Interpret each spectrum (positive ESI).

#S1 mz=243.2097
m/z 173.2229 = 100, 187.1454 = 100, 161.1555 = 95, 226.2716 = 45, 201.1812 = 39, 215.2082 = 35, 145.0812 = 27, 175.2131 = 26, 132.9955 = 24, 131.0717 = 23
Best ion formula, uncertain: C18H27+. This scan alone may not settle the call. Much of the strong signal is not assigned to this ion. RT 17.7 min.

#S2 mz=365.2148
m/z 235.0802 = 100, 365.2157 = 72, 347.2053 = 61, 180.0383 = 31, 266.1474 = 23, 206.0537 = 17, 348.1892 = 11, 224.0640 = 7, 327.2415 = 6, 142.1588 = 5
Candidate ion formulas, none certain: C16H30N4NaO4+ (score 0.43, explains 91%). Mass differences fit NH3 to 348.1892, H2O to 347.2053. Small ions: 142.1588 C9H20N+. RT 16.8 min.

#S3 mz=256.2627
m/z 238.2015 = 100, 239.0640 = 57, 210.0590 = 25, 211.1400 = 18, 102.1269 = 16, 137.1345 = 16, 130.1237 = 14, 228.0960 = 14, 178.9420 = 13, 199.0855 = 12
Best ion formula, uncertain: C16H34NO+. This scan alone may not settle the call. Much of the strong signal is not assigned to this ion. RT 17.3 min.

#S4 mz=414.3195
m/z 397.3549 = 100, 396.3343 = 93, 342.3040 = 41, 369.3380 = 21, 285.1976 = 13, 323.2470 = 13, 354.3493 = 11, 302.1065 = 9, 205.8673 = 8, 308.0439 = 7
Best ion formula, uncertain: C23H44NO5+. This scan alone may not settle the call. Much of the strong signal is not assigned to this ion. RT 16.8 min.

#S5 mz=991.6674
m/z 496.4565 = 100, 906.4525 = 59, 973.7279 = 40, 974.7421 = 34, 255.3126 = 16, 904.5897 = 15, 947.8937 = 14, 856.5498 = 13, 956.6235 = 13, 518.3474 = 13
Best ion formula, uncertain: C48H101N2O14P2+. Another ion of the same compound would help confirm this. RT 17.2 min.

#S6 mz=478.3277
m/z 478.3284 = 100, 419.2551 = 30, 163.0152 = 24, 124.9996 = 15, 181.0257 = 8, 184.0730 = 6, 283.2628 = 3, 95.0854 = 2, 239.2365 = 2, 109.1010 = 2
Probably LPC O-16:2, C24H48NO6P, as [M+H]+. RT 17.0 min.
Fragment ions: m/z 95.0854 C7H11+; m/z 109.1010 C8H13+; m/z 124.9996 C2H6O4P+; m/z 163.0152 C5H8O4P+; m/z 181.0257 C5H10O5P+; m/z 184.0730 C5H15NO4P+; m/z 239.2365 C16H31O+; m/z 283.2628 C18H35O2+; m/z 419.2551 C21H40O6P+ (C3H9N lost); m/z 478.3284 C24H49NO6P+ (precursor)

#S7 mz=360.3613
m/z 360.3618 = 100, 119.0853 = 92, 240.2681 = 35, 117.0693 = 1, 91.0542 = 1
[M]+ of C25H46N; a weak lead is (4-ethylphenyl)methyl-dimethyl-tetradecylazanium, CCCCCCCCCCCCCC[N+](C)(C)Cc1ccc(CC)cc1 or something close to it. Likely class: Benzene and substituted derivatives. RT 17.5 min.
Fragment ions: m/z 119.0853 C9H11+; m/z 240.2681 C16H34N+; m/z 360.3618 C25H46N+ (precursor)
Possible structures for C25H46N [M]+ (probability): (4-ethylphenyl)methyl-dimethyl-tetradecylazanium, CCCCCCCCCCCCCC[N+](C)(C)Cc1ccc(CC)cc1: 0.37; something else: 0.63

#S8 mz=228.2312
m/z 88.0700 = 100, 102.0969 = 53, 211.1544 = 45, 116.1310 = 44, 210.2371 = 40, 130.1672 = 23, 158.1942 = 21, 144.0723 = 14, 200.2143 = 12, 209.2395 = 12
Best ion formula, uncertain: C14H30NO+. This scan alone may not settle the call. Much of the strong signal is not assigned to this ion. RT 17.6 min.

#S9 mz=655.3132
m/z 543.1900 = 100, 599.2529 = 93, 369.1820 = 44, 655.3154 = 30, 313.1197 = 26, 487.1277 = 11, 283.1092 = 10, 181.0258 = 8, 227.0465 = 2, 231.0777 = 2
Candidate ion formulas, none certain: C40H44N2NaO5+ (score 0.19, explains 100%). Mass differences fit C4H8 to 599.2529. RT 16.7 min.

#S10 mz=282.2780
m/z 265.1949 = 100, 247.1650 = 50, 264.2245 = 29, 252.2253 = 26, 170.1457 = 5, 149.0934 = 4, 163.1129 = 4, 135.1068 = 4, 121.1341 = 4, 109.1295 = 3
Best ion formula, uncertain: C18H36NO+. Much of the strong signal is not assigned to this ion. RT 17.1 min.

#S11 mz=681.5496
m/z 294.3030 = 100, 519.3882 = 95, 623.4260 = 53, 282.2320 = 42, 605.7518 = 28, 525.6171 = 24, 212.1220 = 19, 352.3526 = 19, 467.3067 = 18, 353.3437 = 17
No confident match or formula. RT 16.9 min.

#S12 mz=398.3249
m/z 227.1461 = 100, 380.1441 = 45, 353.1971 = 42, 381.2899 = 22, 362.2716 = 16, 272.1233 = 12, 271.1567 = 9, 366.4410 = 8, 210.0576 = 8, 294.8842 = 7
Best ion formula, uncertain: C23H44NO4+. This scan alone may not settle the call. Much of the strong signal is not assigned to this ion. RT 17.1 min.

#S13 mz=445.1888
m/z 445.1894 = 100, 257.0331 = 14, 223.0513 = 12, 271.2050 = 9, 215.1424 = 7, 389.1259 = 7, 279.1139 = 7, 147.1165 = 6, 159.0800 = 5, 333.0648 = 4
Mass differences fit C4H8 to 389.1259. Small ions: 147.1165 C11H15+. RT 17.4 min.

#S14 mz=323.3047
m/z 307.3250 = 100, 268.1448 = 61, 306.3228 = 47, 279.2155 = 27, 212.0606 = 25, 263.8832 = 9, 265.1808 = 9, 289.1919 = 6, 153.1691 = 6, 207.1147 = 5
Best ion formula, uncertain: C20H39N2O+. This scan alone may not settle the call. Much of the strong signal is not assigned to this ion. RT 17.5 min.

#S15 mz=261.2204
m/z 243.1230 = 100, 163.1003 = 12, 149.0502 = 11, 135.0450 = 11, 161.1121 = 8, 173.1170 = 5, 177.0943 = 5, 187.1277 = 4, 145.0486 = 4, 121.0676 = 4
Composition C18H29O+; not identified further. This scan alone may not settle the call. Much of the strong signal is not assigned to this ion. RT 17.5 min.

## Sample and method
Species: Mus musculus
Mass spectrometer: LTQ Orbitrap Velos
Study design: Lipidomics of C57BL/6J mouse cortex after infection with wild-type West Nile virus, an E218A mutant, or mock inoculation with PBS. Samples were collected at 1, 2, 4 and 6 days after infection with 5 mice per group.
Time: 1 days
Extract: MPLEx chloroform/methanol, lipid phase
Method: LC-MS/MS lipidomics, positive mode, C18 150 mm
Treatment: mock (PBS)
Material: brain cortex
Strain: C57BL/6J
Data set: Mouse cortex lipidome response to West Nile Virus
Tags: omics, lipidomics, WNV
Accession: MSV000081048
